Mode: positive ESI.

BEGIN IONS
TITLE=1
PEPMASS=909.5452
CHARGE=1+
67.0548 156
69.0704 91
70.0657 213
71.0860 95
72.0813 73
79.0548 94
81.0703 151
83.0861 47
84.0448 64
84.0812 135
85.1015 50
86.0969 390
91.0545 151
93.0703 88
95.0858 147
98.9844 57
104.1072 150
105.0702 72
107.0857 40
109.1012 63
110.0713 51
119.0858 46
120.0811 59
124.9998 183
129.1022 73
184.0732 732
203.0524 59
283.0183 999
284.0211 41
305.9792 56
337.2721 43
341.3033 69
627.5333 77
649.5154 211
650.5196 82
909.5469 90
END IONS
By mass alone: 120.0811 C8H10N+, 110.0713 C5H8N3+, 109.1012 C8H13+, 105.0702 C8H9+, 104.1072 C5H14NO+, 95.0858 C7H11+, 93.0703 C7H9+, 91.0545 C7H7+, 86.0969 C5H12N+, 84.0812 C5H10N+, 84.0448 C4H6NO+, 81.0703 C6H9+, 79.0548 C6H7+, 72.0813 C4H10N+, 71.0860 C5H11+, 70.0657 C4H8N+, 69.0704 C5H9+, 67.0548 C5H7+. Commonly read as 91.0545 (benzyl or tropylium), 70.0657 (proline immonium), though other structures fit. Retention time: 5.7 min.

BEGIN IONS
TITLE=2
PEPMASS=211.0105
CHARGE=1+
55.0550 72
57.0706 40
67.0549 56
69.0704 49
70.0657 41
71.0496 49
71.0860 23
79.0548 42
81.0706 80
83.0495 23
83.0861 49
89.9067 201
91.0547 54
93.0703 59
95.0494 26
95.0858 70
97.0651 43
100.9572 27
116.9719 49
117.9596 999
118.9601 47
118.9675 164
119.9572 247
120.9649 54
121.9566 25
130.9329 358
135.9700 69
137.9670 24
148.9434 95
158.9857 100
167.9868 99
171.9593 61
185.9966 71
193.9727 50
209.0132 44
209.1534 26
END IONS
Likely inorganic or metal-containing ion. Retention time: 5.7 min.

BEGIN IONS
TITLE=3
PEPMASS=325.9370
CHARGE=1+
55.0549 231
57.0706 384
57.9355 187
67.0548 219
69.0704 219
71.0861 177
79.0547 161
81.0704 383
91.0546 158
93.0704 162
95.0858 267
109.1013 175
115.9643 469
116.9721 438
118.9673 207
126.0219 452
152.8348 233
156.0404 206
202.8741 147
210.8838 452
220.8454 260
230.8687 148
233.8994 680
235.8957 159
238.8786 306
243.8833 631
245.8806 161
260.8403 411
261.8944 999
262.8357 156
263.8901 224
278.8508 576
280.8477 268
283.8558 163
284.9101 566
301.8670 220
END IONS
Likely inorganic or metal-containing ion. Retention time: 5.7 min.

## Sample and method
Source: Mus musculus
Acquired on: Q Exactive
Study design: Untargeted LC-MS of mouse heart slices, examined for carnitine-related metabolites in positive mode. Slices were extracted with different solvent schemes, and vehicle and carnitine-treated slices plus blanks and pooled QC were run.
Run details: extract: methanol-water (1:1); latitude and longitude as deposited: 35.19 N, 97.44 W; material: heart slices; treatment: vehicle; method: C8 column, positive mode, Q Exactive
Project: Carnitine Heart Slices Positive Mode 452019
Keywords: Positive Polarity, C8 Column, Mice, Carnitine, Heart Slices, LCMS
